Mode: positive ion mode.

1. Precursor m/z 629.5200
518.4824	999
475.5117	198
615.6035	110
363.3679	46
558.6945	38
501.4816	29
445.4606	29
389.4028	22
Likely inorganic or metal-containing ion. A better scan would help confirm this. RT = 34.9 min

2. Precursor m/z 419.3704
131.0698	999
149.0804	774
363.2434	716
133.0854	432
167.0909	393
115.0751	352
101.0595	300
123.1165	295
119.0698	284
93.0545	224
C24H51O5+; most likely C24H50O5 as [M+H]+. No structure assigned. RT = 35.0 min.
Structure candidates for C24H50O5 [M+H]+, most likely first: CC(C)CCCCCCCCCCCCCCCOCC(O)COCC(O)CO, p=0.19; 3-(2-hydroxy-3-octadecoxypropoxy)propane-1,2-diol, CCCCCCCCCCCCCCCCCCOCC(O)COCC(O)CO, p=0.09; not listed, p=0.72

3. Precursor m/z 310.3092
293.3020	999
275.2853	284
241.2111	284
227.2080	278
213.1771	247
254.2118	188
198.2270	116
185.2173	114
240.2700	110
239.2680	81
Tentative composition C20H40NO+. A better scan would help confirm this. Some main peaks are unassigned, so the spectrum may be mixed. RT = 35.1 min

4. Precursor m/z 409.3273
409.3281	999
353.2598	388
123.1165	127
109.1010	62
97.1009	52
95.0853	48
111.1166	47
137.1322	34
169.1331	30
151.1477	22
Fragments with one fitting formula: 123.1165 C9H15+, 111.1166 C8H15+, 109.1010 C8H13+, 97.1009 C7H13+, 95.0853 C7H11+. RT = 35.1 min

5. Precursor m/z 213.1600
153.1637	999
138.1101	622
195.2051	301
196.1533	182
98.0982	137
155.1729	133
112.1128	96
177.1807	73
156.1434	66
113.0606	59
Ion formula C11H21N2O2+; adduct and structure open. A better scan would help confirm this. Some main peaks are unassigned, so the spectrum may be mixed. RT = 35.2 min

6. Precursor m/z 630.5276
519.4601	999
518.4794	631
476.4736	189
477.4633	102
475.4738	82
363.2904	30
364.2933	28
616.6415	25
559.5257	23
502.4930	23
Likely inorganic or metal-containing ion. A better scan would help confirm this. RT = 35.2 min

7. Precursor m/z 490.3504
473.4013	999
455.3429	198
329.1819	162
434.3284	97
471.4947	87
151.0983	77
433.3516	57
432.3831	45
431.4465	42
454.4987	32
Tentative composition C29H48NO5+. A better scan would help confirm this. Some main peaks are unassigned, so the spectrum may be mixed. RT = 35.3 min

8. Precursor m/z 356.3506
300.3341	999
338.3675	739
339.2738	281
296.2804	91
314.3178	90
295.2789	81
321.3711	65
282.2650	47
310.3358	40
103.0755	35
Tentative composition C22H46NO2+. Some main peaks are unassigned, so the spectrum may be mixed. RT = 35.4 min

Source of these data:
Organism: Homo sapiens
MS platform: LTQ Orbitrap Velos
Study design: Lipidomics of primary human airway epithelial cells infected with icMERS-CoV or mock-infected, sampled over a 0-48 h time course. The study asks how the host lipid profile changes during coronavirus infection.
Run details: material: primary human airway epithelial cells; method: lipidomics LC-MS/MS positive mode, HSS T3 column, LTQ Orbitrap Velos; treatment: mock infection; time: 48 h
Study: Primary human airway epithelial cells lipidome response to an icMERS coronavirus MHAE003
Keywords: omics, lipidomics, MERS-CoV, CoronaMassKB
